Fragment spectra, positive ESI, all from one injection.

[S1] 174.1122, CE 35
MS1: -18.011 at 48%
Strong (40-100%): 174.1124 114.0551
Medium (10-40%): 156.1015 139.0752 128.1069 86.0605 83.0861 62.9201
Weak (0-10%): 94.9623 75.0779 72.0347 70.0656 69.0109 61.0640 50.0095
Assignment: Precursor loses H2O to 156.1015, H2O + NH3 to 139.0752, CH2O2 to 128.1069. Likely formula C8H15NO3 ([M+H]+, ion C8H16NO3+). Confidence 0.80. It comes off at 295 s.

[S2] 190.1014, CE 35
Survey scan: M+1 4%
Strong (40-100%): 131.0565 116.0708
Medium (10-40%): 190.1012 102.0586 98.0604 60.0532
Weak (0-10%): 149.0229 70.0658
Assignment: By mass alone: 98.0604 C5H8NO+. It comes off at 311 s.

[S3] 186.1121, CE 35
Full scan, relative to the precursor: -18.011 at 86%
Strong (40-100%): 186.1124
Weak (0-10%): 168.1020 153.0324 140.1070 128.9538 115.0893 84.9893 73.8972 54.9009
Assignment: Precursor loses H2O to 168.1020, CH2O2 to 140.1070. Likely formula C9H15NO3 ([M+H]+, ion C9H16NO3+). It comes off at 398 s.

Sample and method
MS platform: Q Exactive
This injection: latitude and longitude as deposited: 48.15 N, 123.01 W; treatment: 13C7,15N-labelled homarine; method: HILIC positive mode DDA; material: marine particulate matter on filter; time: 48 hours; setting: Puget Sound seawater, 8 m depth, summer; dose: 90 nM
Title: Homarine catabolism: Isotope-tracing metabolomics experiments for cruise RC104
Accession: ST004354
